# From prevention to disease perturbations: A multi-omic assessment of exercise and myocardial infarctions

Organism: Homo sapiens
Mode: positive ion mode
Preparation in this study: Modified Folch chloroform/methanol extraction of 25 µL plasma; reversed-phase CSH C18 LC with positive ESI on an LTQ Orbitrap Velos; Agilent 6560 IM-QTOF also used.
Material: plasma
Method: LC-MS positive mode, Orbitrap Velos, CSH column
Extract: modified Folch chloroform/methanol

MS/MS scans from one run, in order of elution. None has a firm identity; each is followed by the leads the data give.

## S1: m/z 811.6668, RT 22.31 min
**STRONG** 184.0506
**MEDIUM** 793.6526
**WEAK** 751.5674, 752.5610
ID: Tentative composition C47H92N2O6P+. A better scan would help confirm this.

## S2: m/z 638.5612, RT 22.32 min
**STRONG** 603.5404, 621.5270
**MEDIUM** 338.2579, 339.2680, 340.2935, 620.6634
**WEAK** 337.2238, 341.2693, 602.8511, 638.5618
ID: Tentative composition C39H74NO5+. What was isolated is the M+2 isotope of that ion.

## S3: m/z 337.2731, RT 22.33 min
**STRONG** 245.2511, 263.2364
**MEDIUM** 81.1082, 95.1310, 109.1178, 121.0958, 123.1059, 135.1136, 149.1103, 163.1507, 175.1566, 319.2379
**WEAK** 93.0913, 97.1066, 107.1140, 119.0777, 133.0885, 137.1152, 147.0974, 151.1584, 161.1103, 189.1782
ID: Composition C21H37O3+; not identified further. Some main peaks are unassigned, so the spectrum may be mixed.

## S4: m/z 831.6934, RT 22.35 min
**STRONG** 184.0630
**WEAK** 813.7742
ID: C47H96N2O7P+; most likely C47H95N2O7P as [M+H]+. No structure assigned. A better scan would help confirm this.
Fragment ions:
  184.0630 C11H8N2O+•

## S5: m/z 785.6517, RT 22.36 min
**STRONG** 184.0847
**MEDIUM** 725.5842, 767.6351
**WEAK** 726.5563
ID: Tentative composition C45H90N2O6P+.
Fragment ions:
  725.5842 C43H82O6P+ (C2H8N2 lost)
  184.0847 C8H12N2O3+•

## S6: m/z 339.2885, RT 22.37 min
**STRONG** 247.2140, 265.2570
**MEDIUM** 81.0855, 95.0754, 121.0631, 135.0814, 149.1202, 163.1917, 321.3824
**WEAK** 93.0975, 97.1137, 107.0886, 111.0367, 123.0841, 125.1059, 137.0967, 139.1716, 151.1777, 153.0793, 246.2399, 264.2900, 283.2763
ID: Composition C21H39O3+; not identified further. A better scan would help confirm this. Some main peaks are unassigned, so the spectrum may be mixed.

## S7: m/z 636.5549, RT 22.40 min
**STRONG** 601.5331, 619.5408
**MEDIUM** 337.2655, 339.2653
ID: Tentative composition C39H74NO5+. Some main peaks are unassigned, so the spectrum may be mixed.

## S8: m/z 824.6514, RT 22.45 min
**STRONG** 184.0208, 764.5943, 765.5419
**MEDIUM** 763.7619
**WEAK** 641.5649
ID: Tentative composition C48H91NO7P+. A better scan would help confirm this. Some main peaks are unassigned, so the spectrum may be mixed.

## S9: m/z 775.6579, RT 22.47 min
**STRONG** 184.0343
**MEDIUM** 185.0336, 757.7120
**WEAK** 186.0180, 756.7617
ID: Tentative composition C44H90N2O6P+. What was isolated is the M+2 isotope of that ion.

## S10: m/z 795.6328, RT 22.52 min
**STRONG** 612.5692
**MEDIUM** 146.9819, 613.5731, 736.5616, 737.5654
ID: C44H89N2NaO6P+; most likely C44H89N2O6P as [M+Na]+. No structure assigned. Class: Sphingolipids.
Fragment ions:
  736.5616 C41H80NNaO6P+ (C3H9N lost)
  146.9819 C2H5NaO4P+

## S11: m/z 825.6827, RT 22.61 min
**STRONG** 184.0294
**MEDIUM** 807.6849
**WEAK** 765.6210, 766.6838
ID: Composition C48H94N2O6P+; not identified further. A better scan would help confirm this.

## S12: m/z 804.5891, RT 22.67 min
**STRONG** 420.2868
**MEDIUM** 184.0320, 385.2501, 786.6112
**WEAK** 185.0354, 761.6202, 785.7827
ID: Composition C47H83NO7P+; not identified further. A better scan would help confirm this.
Fragment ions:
  420.2868 C21H43NO5P+
  385.2501 C21H38O4P+

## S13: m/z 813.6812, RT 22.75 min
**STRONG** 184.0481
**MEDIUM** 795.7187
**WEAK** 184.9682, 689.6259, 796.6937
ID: Tentative composition C47H94N2O6P+. A better scan would help confirm this.

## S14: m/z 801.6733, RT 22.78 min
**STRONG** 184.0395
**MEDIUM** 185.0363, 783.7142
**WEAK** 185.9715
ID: A weak lead: SM 41:2;O2, C46H91N2O6P, [M+H]+. What was isolated is the M+2 isotope of that ion.

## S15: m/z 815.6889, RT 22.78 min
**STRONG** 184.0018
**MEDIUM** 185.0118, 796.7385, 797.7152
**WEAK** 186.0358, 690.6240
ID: Tentative composition C47H94N2O6P+. What was isolated is the M+2 isotope of that ion.
